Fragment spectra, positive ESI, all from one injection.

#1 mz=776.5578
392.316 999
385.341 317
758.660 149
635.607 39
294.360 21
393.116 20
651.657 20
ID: Tentatively the lipid PE 40:5 (C45H80NO8P, [M+H-H2O]+). Elutes at 1289 s.
Peak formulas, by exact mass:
- 392.316 = C24H42NO3+

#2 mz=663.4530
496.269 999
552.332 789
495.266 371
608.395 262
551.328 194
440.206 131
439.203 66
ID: [M+H]+ of C42H63O4P, probably Tris(2,4-di-tert-butylphenyl)phosphate, CC(C)(C)c1ccc(OP(=O)(Oc2ccc(C(C)(C)C)cc2C(C)(C)C)Oc2ccc(C(C)(C)C)cc2C(C)(C)C)c(C(C)(C)C)c1. Elutes at 1278 s.

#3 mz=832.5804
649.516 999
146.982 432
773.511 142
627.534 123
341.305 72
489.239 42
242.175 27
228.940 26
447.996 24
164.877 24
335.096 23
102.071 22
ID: Tentatively the lipid PC 38:4 (C46H84NO8P, [M+Na]+). Elutes at 1242 s.
Peak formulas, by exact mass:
- 773.511 = C43H75NaO8P+ (C3H9N lost)
- 489.239 = C25H39NaO6P+
- 341.305 = C21H41O3+
- 146.982 = C2H5NaO4P+

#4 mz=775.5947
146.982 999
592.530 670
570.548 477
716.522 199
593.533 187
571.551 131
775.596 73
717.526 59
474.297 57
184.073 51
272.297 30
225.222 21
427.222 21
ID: Ion formula probably C42H84N2O8P+. Class: Glycerophospholipids. A better scan would help confirm this. Elutes at 1162 s.
Peak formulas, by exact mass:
- 775.596 = precursor
- 716.522 = C39H75NO8P+ (C3H9N lost)
- 592.530 = C37H70NO4+ (C5H14NO4P lost)
- 474.297 = C24H45NO6P+
- 184.073 = C5H15NO4P+

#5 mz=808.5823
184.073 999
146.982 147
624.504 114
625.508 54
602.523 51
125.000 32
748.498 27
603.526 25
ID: Tentatively the lipid PC 38:5 (C46H82NO8P, [M+H]+). Elutes at 1149 s.
Peak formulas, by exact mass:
- 184.073 = C5H15NO4P+

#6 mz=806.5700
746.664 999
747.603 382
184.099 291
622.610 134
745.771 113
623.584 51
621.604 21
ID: Ion formula probably C46H81NO8P+. A better scan would help confirm this. Much of the strong signal is not assigned to this ion. Elutes at 1065 s.

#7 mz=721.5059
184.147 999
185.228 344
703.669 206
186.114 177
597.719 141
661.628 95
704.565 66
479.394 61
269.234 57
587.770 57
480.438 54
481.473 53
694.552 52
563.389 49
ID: Ion formula probably C38H73O12+. A better scan would help confirm this. Elutes at 1277 s.
Peak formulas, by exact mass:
- 479.394 = C26H55O7+

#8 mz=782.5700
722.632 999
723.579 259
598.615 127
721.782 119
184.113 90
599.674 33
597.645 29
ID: Ion formula probably C44H81NO8P+. A better scan would help confirm this. Much of the strong signal is not assigned to this ion. Elutes at 1141 s.

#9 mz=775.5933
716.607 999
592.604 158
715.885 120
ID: Ion formula probably C42H84N2O8P+. A better scan would help confirm this. Elutes at 1171 s.

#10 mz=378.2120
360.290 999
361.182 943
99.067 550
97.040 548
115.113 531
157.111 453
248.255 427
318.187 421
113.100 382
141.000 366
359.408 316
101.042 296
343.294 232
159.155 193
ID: Ion formula probably C17H32NO8+. A better scan would help confirm this. Elutes at 1072 s.

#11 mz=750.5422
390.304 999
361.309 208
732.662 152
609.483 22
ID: Ion formula probably C43H77NO7P+. A better scan would help confirm this. Elutes at 1230 s.
Peak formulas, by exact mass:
- 361.309 = C24H41O2+

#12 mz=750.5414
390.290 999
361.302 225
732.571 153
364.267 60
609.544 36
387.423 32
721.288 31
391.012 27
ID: Likely formula C43H78NO8P ([M+H-H2O]+, ion C43H77NO7P+). Class: Glycerophospholipids. Elutes at 1221 s.

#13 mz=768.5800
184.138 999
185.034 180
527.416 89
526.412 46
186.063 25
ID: Ion formula probably C44H81NO7P+. The selected precursor is its M+2 isotope peak. Elutes at 1180 s.

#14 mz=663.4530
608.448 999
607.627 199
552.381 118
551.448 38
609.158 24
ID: The ion is C42H64O4P+. A better scan would help confirm this. Much of the strong signal is not assigned to this ion. Elutes at 1278 s.

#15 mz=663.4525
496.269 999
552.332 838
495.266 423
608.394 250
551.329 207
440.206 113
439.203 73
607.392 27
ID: [M+H]+ of C42H63O4P, probably Tris(2,4-di-tert-butylphenyl)phosphate, CC(C)(C)c1ccc(OP(=O)(Oc2ccc(C(C)(C)C)cc2C(C)(C)C)Oc2ccc(C(C)(C)C)cc2C(C)(C)C)c(C(C)(C)C)c1. Elutes at 1268 s.

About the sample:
Species: Homo sapiens
MS platform: LTQ Velos ETD
Run details: material: blood plasma; method: LC-MS/MS lipidomics positive mode; clinical group: reference population, no known metabolic disease
Data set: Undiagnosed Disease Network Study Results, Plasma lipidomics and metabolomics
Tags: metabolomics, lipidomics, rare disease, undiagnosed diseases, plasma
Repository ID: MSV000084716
